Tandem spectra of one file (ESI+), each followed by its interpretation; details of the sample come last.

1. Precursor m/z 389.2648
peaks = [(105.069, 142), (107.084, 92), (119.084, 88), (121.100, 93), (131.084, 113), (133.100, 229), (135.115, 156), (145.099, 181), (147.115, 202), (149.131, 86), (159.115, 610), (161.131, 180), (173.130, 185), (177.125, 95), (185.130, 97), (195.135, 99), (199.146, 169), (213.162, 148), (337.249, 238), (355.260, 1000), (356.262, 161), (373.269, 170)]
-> Ion formula C24H37O4+; adduct and structure open. Confidence 1.00. Elutes at 5.1 min.
Peak assignments: 213.162 C16H21+ | 199.146 C15H19+ | 195.135 C12H19O2+ | 185.130 C14H17+ | 177.125 C12H17O+ | 173.130 C13H17+ | 161.131 C12H17+ | 159.115 C12H15+ | 149.131 C11H17+ | 147.115 C11H15+ | 145.099 C11H13+ | 135.115 C10H15+ | 133.100 C10H13+ | 131.084 C10H11+ | 121.100 C9H13+ | 119.084 C9H11+ | 107.084 C8H11+ | 105.069 C8H9+

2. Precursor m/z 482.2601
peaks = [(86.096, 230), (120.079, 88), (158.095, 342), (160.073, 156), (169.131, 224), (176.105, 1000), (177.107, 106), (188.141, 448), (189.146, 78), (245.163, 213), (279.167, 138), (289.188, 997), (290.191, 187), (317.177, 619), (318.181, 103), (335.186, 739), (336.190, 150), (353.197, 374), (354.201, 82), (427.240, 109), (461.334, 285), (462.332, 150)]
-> Low-mass fragments fit 86.096 C5H12N+. Possible markers: 86.096 (leucine or isoleucine immonium). Elutes at 5.2 min.

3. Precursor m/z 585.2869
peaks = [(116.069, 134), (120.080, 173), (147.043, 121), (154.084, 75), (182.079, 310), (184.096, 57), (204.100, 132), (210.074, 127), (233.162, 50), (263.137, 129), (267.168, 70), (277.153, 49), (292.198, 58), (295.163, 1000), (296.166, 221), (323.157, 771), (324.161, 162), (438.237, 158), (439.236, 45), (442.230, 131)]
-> Likely formula C30H40N4O8 ([M+H]+, ion C30H41N4O8+). Confidence 0.74. Elutes at 4.6 min.
Peak assignments: 442.230 C24H32N3O5+ | 438.237 C25H32N3O4+ | 277.153 C15H21N2O3+ | 263.137 C14H19N2O3+ | 204.100 C12H14NO2+ | 184.096 C9H14NO3+ | 182.079 C9H12NO3+ | 147.043 C9H7O2+ | 120.080 C8H10N+

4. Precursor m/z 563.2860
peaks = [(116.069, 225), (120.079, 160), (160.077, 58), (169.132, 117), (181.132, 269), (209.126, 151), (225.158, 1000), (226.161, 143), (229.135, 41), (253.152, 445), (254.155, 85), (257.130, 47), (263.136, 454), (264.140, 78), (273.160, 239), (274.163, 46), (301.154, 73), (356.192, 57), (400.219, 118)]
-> Tentative composition C28H43N4O6S+. Confidence 0.53. Elutes at 4.9 min.
Peak assignments: 400.219 C22H30N3O4+ | 229.135 C11H21N2OS+ | 225.158 C12H21N2O2+ | 181.132 C10H17N2O+ | 169.132 C9H17N2O+ | 120.079 C8H10N+ | 116.069 C5H10NO2+

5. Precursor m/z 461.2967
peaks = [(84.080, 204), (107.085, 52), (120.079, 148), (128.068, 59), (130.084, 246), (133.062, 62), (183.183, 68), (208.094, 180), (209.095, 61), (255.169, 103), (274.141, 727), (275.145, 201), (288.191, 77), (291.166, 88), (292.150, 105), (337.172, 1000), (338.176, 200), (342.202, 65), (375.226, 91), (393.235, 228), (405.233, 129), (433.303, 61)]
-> Likely formula C26H40N2O5 ([M+H]+, ion C26H41N2O5+). Confidence 0.85. Elutes at 5.1 min.
Peak assignments: 433.303 C25H41N2O4+ | 405.233 C22H33N2O5+ | 393.235 C21H33N2O5+ | 375.226 C21H31N2O4+ | 342.202 C21H28NO3+ | 337.172 C17H25N2O5+ | 292.150 C16H22NO4+ | 274.141 C16H20NO3+ | 255.169 C13H23N2O3+ | 208.094 C11H14NO3+ | 183.183 C11H23N2+ | 133.062 C4H9N2O3+ | 130.084 C6H12NO2+ | 120.079 C8H10N+ | 107.085 C8H11+ | 84.080 C5H10N+

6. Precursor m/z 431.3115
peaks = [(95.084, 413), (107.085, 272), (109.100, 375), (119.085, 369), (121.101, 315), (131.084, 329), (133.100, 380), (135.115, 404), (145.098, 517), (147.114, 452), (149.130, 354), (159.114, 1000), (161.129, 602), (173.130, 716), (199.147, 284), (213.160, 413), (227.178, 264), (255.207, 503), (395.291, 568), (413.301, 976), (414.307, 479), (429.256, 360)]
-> Ion formula C27H43O4+; adduct and structure open. A better scan would help confirm this. Confidence 0.97. Elutes at 5.0 min.
Peak assignments: 413.301 C27H41O3+ | 395.291 C27H39O2+ | 227.178 C17H23+ | 199.147 C15H19+ | 135.115 C10H15+ | 133.100 C10H13+ | 131.084 C10H11+ | 121.101 C9H13+ | 119.085 C9H11+ | 109.100 C8H13+ | 107.085 C8H11+ | 95.084 C7H11+

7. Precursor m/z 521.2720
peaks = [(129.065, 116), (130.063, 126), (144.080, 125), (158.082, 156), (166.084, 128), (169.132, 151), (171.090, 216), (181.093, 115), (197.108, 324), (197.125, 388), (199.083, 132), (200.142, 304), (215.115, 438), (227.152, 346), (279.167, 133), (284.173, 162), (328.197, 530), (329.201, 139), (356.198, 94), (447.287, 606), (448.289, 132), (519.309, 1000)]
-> Low-mass fragments fit 144.080 C10H10N+. Elutes at 5.1 min.

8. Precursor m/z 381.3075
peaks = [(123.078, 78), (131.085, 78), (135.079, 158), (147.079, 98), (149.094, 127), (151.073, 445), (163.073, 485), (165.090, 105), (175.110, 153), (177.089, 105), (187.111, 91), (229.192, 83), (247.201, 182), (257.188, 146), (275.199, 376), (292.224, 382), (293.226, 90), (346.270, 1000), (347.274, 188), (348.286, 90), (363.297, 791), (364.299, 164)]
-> Ion formula C22H41N2O3+; adduct and structure open. A better scan would help confirm this. Confidence 0.91. Elutes at 5.2 min.
Peak assignments: 363.297 C22H39N2O2+ | 346.270 C22H36NO2+ | 292.224 C18H30NO2+ | 257.188 C13H25N2O3+ | 247.201 C12H27N2O3+ | 229.192 C12H25N2O2+ | 187.111 C13H15O+ | 177.089 C11H13O2+ | 175.110 C12H15O+ | 165.090 C10H13O2+ | 163.073 C10H11O2+ | 151.073 C9H11O2+ | 147.079 C10H11O+ | 135.079 C9H11O+ | 131.085 C10H11+ | 123.078 C3H11N2O3+

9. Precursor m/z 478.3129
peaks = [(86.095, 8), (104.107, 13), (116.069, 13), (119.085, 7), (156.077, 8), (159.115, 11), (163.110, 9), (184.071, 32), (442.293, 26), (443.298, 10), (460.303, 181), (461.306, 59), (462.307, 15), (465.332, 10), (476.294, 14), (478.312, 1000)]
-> Likely formula C27H43NO6 ([M+H]+, ion C27H44NO6+). Confidence 0.74. Elutes at 4.6 min.
Peak assignments: 478.312 precursor | 460.303 C27H42NO5+ | 442.293 C27H40NO4+ | 163.110 C11H15O+ | 159.115 C12H15+ | 119.085 C9H11+ | 116.069 C5H10NO2+ | 104.107 C5H14NO+ | 86.095 C5H12N+
Ranked candidates for C27H43NO6 [M+H]+: Pingbeimine C, CC1CCC2N(C1)CC1C(C(O)CC3(O)C1CC1C3C(O)C(=O)C3CC(O)CCC31C)C2(C)O 0.23 | something else 0.77

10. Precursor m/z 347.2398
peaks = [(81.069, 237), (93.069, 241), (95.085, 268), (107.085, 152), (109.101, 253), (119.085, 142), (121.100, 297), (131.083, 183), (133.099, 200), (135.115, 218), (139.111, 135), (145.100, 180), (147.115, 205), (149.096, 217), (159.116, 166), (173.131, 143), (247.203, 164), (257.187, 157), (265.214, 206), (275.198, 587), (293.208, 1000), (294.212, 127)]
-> Likely formula C18H34O6 ([M+H]+, ion C18H35O6+). Likely class: Fatty Acyls. Confidence 0.99. Elutes at 4.7 min.
Peak assignments: 293.208 C18H29O3+ | 275.198 C18H27O2+ | 265.214 C17H29O2+ | 257.187 C18H25O+ | 247.203 C17H27O+ | 173.131 C13H17+ | 159.116 C12H15+ | 149.096 C10H13O+ | 147.115 C11H15+ | 145.100 C11H13+ | 139.111 C9H15O+ | 135.115 C10H15+ | 133.099 C10H13+ | 121.100 C9H13+ | 119.085 C9H11+ | 109.101 C8H13+ | 107.085 C8H11+ | 95.085 C7H11+ | 93.069 C7H9+ | 81.069 C6H9+
Ranked candidates for C18H34O6 [M+H]+: Phloionic acid, O=C(O)CCCCCCCC(O)C(O)CCCCCCCC(=O)O 0.30 | something else 0.70

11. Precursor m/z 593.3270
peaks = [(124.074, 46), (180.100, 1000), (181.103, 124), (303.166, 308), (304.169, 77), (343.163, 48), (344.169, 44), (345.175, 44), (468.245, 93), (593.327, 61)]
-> [M+H]+ of C33H44N4O6; best candidate, uncertain: Urobilinogen, CCC1=C(C)C(Cc2[nH]c(Cc3[nH]c(CC4NC(=O)C(C)=C4CC)c(C)c3CCC(=O)O)c(CCC(=O)O)c2C)NC1=O. Likely class: Tetrapyrroles and derivatives. Confidence 0.64. Elutes at 5.3 min.
Peak assignments: 468.245 C26H34N3O5+ | 345.175 C14H25N4O6+
Ranked candidates for C33H44N4O6 [M+H]+: Urobilinogen, CCC1=C(C)C(Cc2[nH]c(Cc3[nH]c(CC4NC(=O)C(C)=C4CC)c(C)c3CCC(=O)O)c(CCC(=O)O)c2C)NC1=O 0.64 | CCC1=C(C)C(Cc2[nH]c(Cc3[nH]c(CC4NC(=O)C(CC)=C4C)c(C)c3CCC(=O)O)c(CCC(=O)O)c2C)NC1=O 0.06 | something else 0.30

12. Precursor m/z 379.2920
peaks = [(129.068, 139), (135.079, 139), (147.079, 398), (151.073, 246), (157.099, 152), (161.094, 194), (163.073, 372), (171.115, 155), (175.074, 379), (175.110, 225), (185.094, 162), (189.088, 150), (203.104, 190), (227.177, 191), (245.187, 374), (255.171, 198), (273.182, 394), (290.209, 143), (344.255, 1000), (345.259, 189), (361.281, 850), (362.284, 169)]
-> Likely formula C22H38N2O3 ([M+H]+, ion C22H39N2O3+). Confidence 0.77. Elutes at 5.0 min.
Peak assignments: 361.281 C22H37N2O2+ | 344.255 C22H34NO2+ | 290.209 C18H28NO2+ | 255.171 C13H23N2O3+ | 203.104 C13H15O2+ | 185.094 C13H13O+ | 175.110 C12H15O+ | 175.074 C11H11O2+ | 171.115 C13H15+ | 163.073 C10H11O2+ | 161.094 C11H13O+ | 157.099 C12H13+ | 151.073 C9H11O2+ | 147.079 C10H11O+ | 135.079 C9H11O+ | 129.068 C10H9+

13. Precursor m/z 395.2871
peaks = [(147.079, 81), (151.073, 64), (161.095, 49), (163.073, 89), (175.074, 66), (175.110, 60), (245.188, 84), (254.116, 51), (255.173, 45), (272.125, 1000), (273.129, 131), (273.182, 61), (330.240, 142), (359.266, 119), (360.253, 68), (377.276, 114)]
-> Ion formula C22H39N2O4+; adduct and structure open. A better scan would help confirm this. Some main peaks are unassigned, so the spectrum may be mixed. Elutes at 4.9 min.

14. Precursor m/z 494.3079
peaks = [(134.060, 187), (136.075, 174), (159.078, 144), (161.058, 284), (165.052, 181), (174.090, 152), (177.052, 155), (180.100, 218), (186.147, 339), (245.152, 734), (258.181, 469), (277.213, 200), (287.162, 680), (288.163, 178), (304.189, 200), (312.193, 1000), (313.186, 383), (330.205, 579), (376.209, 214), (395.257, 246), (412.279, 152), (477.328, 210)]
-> Likely formula C27H43NO7 ([M+H]+, ion C27H44NO7+). A better scan would help confirm this. Confidence 0.82. Elutes at 4.6 min.
Peak assignments: 395.257 C26H35O3+ | 376.209 C21H30NO5+ | 330.205 C20H28NO3+ | 304.189 C18H26NO3+ | 287.162 C18H23O3+ | 277.213 C18H29O2+ | 245.152 C16H21O2+ | 186.147 C10H20NO2+ | 180.100 C10H14NO2+ | 177.052 C10H9O3+ | 174.090 C11H12NO+ | 161.058 C10H9O2+ | 136.075 C8H10NO+ | 134.060 C8H8NO+

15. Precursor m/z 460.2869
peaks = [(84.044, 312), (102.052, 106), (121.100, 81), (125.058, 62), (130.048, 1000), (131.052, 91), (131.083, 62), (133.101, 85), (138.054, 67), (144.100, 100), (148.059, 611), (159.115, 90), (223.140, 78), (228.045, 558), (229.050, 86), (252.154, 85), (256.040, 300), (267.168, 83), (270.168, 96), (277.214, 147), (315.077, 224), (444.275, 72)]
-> Likely formula C23H41NO8 ([M+H]+, ion C23H42NO8+). Likely class: Carboxylic acids and derivatives. A better scan would help confirm this. Confidence 0.76. Elutes at 4.6 min.
Peak assignments: 277.214 C18H29O2+ | 270.168 C14H24NO4+ | 159.115 C12H15+ | 148.059 C5H10NO4+ | 144.100 C7H14NO2+ | 138.054 C7H8NO2+ | 133.101 C10H13+ | 130.048 C5H8NO3+ | 125.058 C7H9O2+ | 121.100 C9H13+ | 84.044 C4H6NO+

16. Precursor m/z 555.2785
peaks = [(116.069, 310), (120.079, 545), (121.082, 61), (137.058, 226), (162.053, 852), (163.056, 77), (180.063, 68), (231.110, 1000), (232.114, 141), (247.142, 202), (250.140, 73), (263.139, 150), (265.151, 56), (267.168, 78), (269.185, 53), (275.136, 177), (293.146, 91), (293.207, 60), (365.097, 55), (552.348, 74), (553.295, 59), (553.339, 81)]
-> Likely formula C29H38N4O7 ([M+H]+, ion C29H39N4O7+). Confidence 0.83. Elutes at 4.8 min.
Peak assignments: 365.097 C21H17O6+ | 269.185 C14H25N2O3+ | 263.139 C14H19N2O3+ | 250.140 C9H20N3O5+ | 162.053 C9H8NO2+ | 137.058 C8H9O2+ | 120.079 C8H10N+ | 116.069 C5H10NO2+
Ranked candidates for C29H38N4O7 [M+H]+: CC(C)CC(N)C(=O)NC(C(=O)NC(Cc1ccccc1)C(=O)N1CCCC1C(=O)O)C(O)c1ccc(O)cc1 (in silico) 0.14 | CC(C)CC(NC(=O)C(N)C(O)c1ccc(O)cc1)C(=O)NC(Cc1ccccc1)C(=O)N1CCCC1C(=O)O (in silico) 0.03 | something else 0.83

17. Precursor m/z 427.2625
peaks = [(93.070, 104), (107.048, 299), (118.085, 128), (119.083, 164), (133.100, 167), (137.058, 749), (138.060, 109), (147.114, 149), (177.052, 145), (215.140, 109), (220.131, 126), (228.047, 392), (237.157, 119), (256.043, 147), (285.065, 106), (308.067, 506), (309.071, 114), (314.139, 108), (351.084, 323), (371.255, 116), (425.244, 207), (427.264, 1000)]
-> Low-mass fragments fit 118.085 C5H12NO2+. Elutes at 4.8 min.

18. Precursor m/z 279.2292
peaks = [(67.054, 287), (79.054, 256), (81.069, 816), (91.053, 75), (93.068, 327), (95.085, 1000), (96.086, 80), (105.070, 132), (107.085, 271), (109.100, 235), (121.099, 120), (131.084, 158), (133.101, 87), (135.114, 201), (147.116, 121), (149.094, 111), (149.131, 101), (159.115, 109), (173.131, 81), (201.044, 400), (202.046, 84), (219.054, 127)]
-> Ion formula C18H31O2+; adduct and structure open. A better scan would help confirm this. Confidence 0.96. Elutes at 5.1 min.
Peak assignments: 149.131 C11H17+ | 147.116 C11H15+ | 133.101 C10H13+ | 131.084 C10H11+ | 109.100 C8H13+ | 107.085 C8H11+ | 105.070 C8H9+ | 95.085 C7H11+ | 93.068 C7H9+ | 91.053 C7H7+ | 81.069 C6H9+ | 79.054 C6H7+ | 67.054 C5H7+

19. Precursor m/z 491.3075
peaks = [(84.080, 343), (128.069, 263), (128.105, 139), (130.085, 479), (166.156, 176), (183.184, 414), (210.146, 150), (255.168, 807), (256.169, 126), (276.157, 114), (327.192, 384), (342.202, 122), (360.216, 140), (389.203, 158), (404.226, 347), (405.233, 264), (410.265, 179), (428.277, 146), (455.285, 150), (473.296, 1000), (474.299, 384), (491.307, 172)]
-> Tentative composition C27H43N2O6+. A better scan would help confirm this. Confidence 0.75. Elutes at 5.0 min.
Peak assignments: 491.307 precursor | 473.296 C27H41N2O5+ | 455.285 C27H39N2O4+ | 428.277 C26H38NO4+ | 410.265 C26H36NO3+ | 405.233 C22H33N2O5+ | 389.203 C21H29N2O5+ | 360.216 C21H30NO4+ | 276.157 C16H22NO3+ | 255.168 C13H23N2O3+ | 210.146 C12H20NO2+ | 183.184 C11H23N2+ | 130.085 C6H12NO2+ | 128.105 C7H14NO+ | 128.069 C6H10NO2+ | 84.080 C5H10N+

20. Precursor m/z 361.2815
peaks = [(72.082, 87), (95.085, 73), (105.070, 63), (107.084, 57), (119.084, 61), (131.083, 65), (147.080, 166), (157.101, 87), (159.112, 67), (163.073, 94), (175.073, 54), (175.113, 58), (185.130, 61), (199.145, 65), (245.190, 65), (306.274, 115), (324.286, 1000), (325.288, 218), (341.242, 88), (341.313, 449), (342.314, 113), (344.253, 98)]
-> Ion formula C22H37N2O2+; adduct and structure open. A better scan would help confirm this. Some main peaks are unassigned, so the spectrum may be mixed. Elutes at 5.0 min.

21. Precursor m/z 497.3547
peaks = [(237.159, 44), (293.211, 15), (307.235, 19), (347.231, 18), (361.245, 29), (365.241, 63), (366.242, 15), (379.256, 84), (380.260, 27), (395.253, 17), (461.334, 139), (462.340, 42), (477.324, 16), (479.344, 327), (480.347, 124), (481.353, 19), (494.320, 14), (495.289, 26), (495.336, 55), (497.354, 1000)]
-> Tentative composition C27H49N2O6+. Confidence 0.62. Elutes at 4.7 min.
Peak assignments: 497.354 precursor | 479.344 C27H47N2O5+ | 461.334 C27H45N2O4+ | 395.253 C21H35N2O5+ | 379.256 C21H35N2O4+ | 365.241 C20H33N2O4+ | 307.235 C18H31N2O2+ | 293.211 C18H29O3+ | 237.159 C13H21N2O2+

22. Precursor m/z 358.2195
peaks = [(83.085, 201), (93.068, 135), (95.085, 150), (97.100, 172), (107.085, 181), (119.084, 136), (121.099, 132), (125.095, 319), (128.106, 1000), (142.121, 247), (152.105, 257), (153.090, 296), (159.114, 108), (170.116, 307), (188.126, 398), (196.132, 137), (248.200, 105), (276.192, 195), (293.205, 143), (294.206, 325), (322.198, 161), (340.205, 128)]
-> Candidate ion formulas, none certain: C16H33NNaO6+ (score 0.13, explains 100%). Losses from the precursor: 2 H2O to 322.198, CH2O2 + H2O to 294.206. Low-mass fragments fit 107.085 C8H11+, 97.100 C7H13+, 83.085 C6H11+. Elutes at 4.8 min.

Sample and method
Sample origin: Mus musculus
Instrument: maXis
Preparation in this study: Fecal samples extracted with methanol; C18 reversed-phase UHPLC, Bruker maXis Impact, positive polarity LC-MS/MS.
Material: feces
Method: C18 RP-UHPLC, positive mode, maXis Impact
Extract: methanol
Study: SEED Mouse Fecal
Accession: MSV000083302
